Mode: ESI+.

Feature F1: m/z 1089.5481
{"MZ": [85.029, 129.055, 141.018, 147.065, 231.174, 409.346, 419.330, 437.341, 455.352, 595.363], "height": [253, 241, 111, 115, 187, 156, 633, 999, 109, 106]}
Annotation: Ion C53H85O23+, likely [M+H]+ of C53H84O23; structure open. Class: Prenol lipids. Elutes at 6.0 min.
Peak formulas, by exact mass: 85.029 C4H5O2+; 129.055 C6H9O3+; 141.018 C6H5O4+; 147.065 C6H11O4+; 231.174 C16H23O+; 409.346 C29H45O+; 419.330 C30H43O+; 437.341 C30H45O2+; 455.352 C30H47O3+

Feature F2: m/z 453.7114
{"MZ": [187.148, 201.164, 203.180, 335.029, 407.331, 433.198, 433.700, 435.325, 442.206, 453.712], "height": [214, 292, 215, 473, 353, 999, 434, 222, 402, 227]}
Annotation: No formula scored well. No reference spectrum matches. Elutes at 6.5 min.

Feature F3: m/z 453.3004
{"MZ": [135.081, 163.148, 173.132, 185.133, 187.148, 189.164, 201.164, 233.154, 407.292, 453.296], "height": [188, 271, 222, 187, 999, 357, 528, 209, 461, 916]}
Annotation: Fragments with one fitting formula: 173.132 C13H17+, 163.148 C12H19+. No formula scored well. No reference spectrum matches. Elutes at 5.5 min.

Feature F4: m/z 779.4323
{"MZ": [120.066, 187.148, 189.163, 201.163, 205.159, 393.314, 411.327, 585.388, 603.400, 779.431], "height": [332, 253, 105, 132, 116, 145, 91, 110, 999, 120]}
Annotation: Mass differences fit C6H8O6 to 603.400. Fragments with one fitting formula: 120.066 C4H10NO3+. No formula scored well. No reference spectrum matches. Elutes at 6.2 min.

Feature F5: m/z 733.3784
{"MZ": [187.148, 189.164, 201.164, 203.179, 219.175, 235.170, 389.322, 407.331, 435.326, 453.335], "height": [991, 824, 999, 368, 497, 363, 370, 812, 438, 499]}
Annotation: A weak lead: SQDG 25:1;O, C34H62O13S, [M+Na]+. This ion alone may not settle the call. Elutes at 7.2 min.
Peak formulas, by exact mass: 187.148 C14H19+; 189.164 C14H21+; 201.164 C15H21+; 203.179 C15H23+; 219.175 C15H23O+; 235.170 C15H23O2+; 435.326 C25H48NaO2S+

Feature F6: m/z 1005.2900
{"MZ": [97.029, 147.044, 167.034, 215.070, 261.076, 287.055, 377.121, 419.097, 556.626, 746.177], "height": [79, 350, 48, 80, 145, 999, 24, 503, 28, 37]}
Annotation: Ion C46H53O25+, likely [M+H]+ of C46H52O25; structure open. Class: Flavonoids. Elutes at 4.5 min.
Peak formulas, by exact mass: 97.029 C5H5O2+; 147.044 C9H7O2+; 167.034 C8H7O4+; 215.070 C13H11O3+; 261.076 C14H13O5+; 287.055 C15H11O6+; 419.097 C20H19O10+

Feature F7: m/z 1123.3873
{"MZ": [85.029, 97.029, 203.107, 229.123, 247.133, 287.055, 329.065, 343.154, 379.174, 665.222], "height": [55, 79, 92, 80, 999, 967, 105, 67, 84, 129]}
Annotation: Fragments with one fitting formula: 97.029 C5H5O2+, 85.029 C4H5O2+. No formula scored well. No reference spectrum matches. Elutes at 4.8 min.

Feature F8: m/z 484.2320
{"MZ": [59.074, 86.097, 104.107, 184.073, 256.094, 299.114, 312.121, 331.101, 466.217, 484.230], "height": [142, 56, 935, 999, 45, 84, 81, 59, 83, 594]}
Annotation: Ion C20H39NO10P+, likely [M+H]+ of C20H38NO10P; structure open. Class: Glycerophospholipids. Elutes at 4.7 min.
Candidates for C20H38NO10P [M+H]+, with the chance of each: CCCCCC(=O)OCC(COP(=O)([O-])OCC[N+](C)(C)C)OC(=O)CCCCC(=O)O (in silico), p=0.04; CCCCCCC(=O)OCC(COP(=O)([O-])OCC[N+](C)(C)C)OC(=O)CCCC(=O)O (in silico), p=0.04; CCCCCC(=O)OC(COC(=O)CCCCC(=O)O)COP(=O)([O-])OCC[N+](C)(C)C (in silico), p=0.03; not listed, p=0.89
Peak formulas, by exact mass: 86.097 C5H12N+; 104.107 C5H14NO+; 184.073 C5H15NO4P+; 256.094 C8H19NO6P+; 312.121 C11H23NO7P+ (loss of C9H16O3); 484.230 C20H39NO10P+ (precursor)

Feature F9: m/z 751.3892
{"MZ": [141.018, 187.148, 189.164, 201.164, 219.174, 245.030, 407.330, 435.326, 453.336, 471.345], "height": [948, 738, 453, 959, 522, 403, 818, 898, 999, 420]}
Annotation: No formula scored well. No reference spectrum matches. Elutes at 7.2 min.

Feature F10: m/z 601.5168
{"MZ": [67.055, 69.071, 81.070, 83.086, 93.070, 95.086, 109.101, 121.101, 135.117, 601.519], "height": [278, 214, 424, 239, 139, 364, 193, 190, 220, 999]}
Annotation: Ion C39H69O4+, likely [M+H-H2O]+ of C39H70O5; structure open. Class: Glycerolipids. Elutes at 7.3 min.
Peak formulas, by exact mass: 67.055 C5H7+; 69.071 C5H9+; 81.070 C6H9+; 83.086 C6H11+; 93.070 C7H9+; 95.086 C7H11+; 109.101 C8H13+; 121.101 C9H13+; 135.117 C10H15+; 601.519 C39H69O4+ (precursor)

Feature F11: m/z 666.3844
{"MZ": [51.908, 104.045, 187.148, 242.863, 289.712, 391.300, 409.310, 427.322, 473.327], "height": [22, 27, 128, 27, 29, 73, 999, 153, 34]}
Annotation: Tentative composition C35H56NO11+. Elutes at 6.9 min.
Peak formulas, by exact mass: 187.148 C14H19+; 391.300 C28H39O+; 409.310 C28H41O2+; 427.322 C28H43O3+

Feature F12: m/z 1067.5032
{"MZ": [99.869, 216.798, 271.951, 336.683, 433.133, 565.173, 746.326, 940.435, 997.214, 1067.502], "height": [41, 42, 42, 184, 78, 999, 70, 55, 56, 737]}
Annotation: Composition C51H80NaO22+; not identified further. This ion alone may not settle the call. Much of the strong signal is not assigned to this ion. Elutes at 6.1 min.

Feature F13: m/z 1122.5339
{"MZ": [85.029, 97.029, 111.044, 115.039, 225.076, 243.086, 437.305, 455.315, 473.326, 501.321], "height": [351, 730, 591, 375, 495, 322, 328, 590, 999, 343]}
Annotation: Tentatively CC1OC(OC2C(OC(=O)C34CCC(C)(C)CC3C3=CCC5C6(C)CC(O)C(OC7OC(C(=O)O)C(O)C(O)C7O)C(C)(C(=O)O)C6CCC5(C)C3(C)CC4O)OCC(O)C2O)C(O)C(O)C1OC1OCC(O)C(O)C1O or a related isomer (C52H80O25, [M+NH4]+). Class: Prenol lipids. Elutes at 5.3 min.
Candidates for C52H80O25 [M+NH4]+, with the chance of each: CC1OC(OC2C(OC(=O)C34CCC(C)(C)CC3C3=CCC5C6(C)CC(O)C(OC7OC(C(=O)O)C(O)C(O)C7O)C(C)(C(=O)O)C6CCC5(C)C3(C)CC4O)OCC(O)C2O)C(O)C(O)C1OC1OCC(O)C(O)C1O, p=0.11; not listed, p=0.89
Peak formulas, by exact mass: 85.029 C4H5O2+; 97.029 C5H5O2+; 111.044 C6H7O2+; 115.039 C5H7O3+; 225.076 C11H13O5+; 243.086 C11H15O6+; 437.305 C29H41O3+; 455.315 C29H43O4+; 473.326 C29H45O5+; 501.321 C30H45O6+

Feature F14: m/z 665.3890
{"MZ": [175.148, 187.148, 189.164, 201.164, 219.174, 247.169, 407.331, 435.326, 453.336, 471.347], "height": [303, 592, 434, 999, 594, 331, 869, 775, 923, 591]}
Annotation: Tentatively CC1(C)CCC2(C(=O)O)CCC3(C)C(=CCC4C5(C)CC(O)C(OC6OC(C(=O)O)C(O)C(O)C6O)C(C)(CO)C5CCC43C)C2C1 or a related isomer (C36H56O11, [M+H]+). Elutes at 6.9 min.
Peak formulas, by exact mass: 175.148 C13H19+; 187.148 C14H19+; 189.164 C14H21+; 201.164 C15H21+; 219.174 C15H23O+; 247.169 C16H23O2+; 407.331 C29H43O+; 435.326 C30H43O2+; 453.336 C30H45O3+; 471.347 C30H47O4+ (loss of C6H10O7)

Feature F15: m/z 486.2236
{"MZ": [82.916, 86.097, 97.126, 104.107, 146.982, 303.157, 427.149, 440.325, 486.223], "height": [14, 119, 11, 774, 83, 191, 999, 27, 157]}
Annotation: Fragments with one fitting formula: 104.107 C5H14NO+, 86.097 C5H12N+. Formula candidates: C25H32N3O7+ (80% of fragment height). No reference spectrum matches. Elutes at 5.5 min.

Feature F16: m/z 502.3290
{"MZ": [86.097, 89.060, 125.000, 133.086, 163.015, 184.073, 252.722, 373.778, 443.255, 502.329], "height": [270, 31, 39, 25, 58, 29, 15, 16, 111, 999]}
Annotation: Tentative composition C26H49NO6P+. Class: Glycerophospholipids. Elutes at 7.3 min.
Peak formulas, by exact mass: 86.097 C5H12N+; 125.000 C2H6O4P+; 163.015 C5H8O4P+; 184.073 C5H15NO4P+; 443.255 C23H40O6P+ (loss of C3H9N); 502.329 C26H49NO6P+ (precursor)

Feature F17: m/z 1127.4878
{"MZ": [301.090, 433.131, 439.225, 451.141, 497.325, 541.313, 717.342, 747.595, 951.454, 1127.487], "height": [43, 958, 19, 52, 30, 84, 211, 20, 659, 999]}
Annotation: Tentatively CC1OC(OC2C(OC(=O)C34CCC(C)(C)CC3C3=CCC5C6(C)CC(O)C(OC7OC(C(=O)O)C(O)C(O)C7O)C(C)(C(=O)O)C6CCC5(C)C3(C)CC4O)OCC(O)C2O)C(O)C(O)C1OC1OCC(O)C(O)C1O or a related isomer (C52H80O25, [M+Na]+). Class: Prenol lipids. Elutes at 5.3 min.
Candidates for C52H80O25 [M+Na]+, with the chance of each: CC1OC(OC2C(OC(=O)C34CCC(C)(C)CC3C3=CCC5C6(C)CC(O)C(OC7OC(C(=O)O)C(O)C(O)C7O)C(C)(C(=O)O)C6CCC5(C)C3(C)CC4O)OCC(O)C2O)C(O)C(O)C1OC1OCC(O)C(O)C1O, p=0.36; CC1OC(OC2COC(OC3C(OC(=O)C45CCC(C)(C)CC4C4=CCC6C7(C)CC(O)C(OC8OC(C(=O)O)C(O)C(O)C8O)C(C)(C(=O)O)C7CCC6(C)C4(C)CC5O)OCC(O)C3O)C(O)C2O)C(O)C(O)C1O, p=0.15; not listed, p=0.49
Peak formulas, by exact mass: 301.090 C11H18NaO8+; 717.342 C27H57O21+; 951.454 C46H72NaO19+ (loss of C6H8O6); 1127.487 C52H80NaO25+ (precursor)

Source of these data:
Organism or sample type: Medicago lupulina
Mass spectrometer: Orbitrap Fusion
Sample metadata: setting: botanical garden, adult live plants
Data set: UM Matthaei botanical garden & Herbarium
